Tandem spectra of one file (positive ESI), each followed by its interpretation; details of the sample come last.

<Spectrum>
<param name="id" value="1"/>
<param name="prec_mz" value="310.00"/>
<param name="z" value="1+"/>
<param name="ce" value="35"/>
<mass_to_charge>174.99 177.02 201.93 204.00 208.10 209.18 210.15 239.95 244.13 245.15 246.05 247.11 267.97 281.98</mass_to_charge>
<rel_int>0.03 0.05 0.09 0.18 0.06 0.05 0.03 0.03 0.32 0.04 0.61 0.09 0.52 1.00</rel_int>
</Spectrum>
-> Likely inorganic or metal-containing ion. This scan alone may not settle the call. Retention 3414 s.

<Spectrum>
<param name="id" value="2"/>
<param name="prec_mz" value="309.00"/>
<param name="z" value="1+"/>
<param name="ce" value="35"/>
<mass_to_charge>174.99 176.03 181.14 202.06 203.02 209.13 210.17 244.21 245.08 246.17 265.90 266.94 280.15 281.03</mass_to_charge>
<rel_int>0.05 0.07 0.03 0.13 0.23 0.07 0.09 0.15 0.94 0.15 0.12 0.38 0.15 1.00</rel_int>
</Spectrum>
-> Likely siloxane background ion. This scan alone may not settle the call. Retention 3414 s.

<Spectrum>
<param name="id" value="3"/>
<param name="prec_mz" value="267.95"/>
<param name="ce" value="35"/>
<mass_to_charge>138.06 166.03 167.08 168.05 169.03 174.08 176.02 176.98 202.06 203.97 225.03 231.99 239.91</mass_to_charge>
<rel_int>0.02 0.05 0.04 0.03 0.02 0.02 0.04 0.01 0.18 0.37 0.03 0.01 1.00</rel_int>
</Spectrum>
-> Likely inorganic or metal-containing ion. This scan alone may not settle the call. Retention 3415 s.

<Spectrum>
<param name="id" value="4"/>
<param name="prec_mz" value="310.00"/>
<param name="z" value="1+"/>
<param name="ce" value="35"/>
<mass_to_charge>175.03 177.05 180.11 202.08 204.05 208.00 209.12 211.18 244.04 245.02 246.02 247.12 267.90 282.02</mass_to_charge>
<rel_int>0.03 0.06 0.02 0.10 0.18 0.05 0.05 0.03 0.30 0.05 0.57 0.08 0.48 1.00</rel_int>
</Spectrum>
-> Likely inorganic or metal-containing ion. This scan alone may not settle the call. Retention 3416 s.

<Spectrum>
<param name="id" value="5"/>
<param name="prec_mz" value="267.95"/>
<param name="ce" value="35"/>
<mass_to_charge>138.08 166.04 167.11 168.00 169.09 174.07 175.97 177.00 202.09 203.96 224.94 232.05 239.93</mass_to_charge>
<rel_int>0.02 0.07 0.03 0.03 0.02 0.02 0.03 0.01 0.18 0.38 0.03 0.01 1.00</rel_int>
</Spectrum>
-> Likely inorganic or metal-containing ion. This scan alone may not settle the call. Retention 3416 s.

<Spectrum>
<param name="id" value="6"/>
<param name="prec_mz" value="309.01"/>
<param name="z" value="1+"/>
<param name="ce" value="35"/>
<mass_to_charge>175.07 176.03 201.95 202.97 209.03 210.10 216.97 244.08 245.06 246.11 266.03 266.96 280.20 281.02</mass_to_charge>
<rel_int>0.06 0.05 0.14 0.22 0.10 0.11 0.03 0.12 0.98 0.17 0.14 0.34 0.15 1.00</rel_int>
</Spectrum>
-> Likely siloxane background ion. This scan alone may not settle the call. Retention 3416 s.

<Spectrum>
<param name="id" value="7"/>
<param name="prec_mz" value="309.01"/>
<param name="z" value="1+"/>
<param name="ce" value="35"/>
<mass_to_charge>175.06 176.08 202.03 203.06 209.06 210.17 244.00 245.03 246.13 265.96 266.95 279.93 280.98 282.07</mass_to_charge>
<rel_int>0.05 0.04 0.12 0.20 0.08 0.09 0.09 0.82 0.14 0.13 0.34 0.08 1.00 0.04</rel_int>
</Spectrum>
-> Likely siloxane background ion. This scan alone may not settle the call. Retention 3418 s.

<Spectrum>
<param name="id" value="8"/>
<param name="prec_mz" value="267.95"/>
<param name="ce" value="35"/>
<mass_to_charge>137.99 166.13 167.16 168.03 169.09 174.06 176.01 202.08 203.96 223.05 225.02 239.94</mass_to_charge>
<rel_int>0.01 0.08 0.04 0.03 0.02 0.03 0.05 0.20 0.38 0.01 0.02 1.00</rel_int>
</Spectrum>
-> Likely inorganic or metal-containing ion. This scan alone may not settle the call. Retention 3421 s.

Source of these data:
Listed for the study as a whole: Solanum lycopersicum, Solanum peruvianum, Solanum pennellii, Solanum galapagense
Mass spectrometer: LTQ-FT (Thermo Fisher Scientific)
Run details: tissue: fruit; cultivar: Micro-Tom; organism: Solanum lycopersicum
Study: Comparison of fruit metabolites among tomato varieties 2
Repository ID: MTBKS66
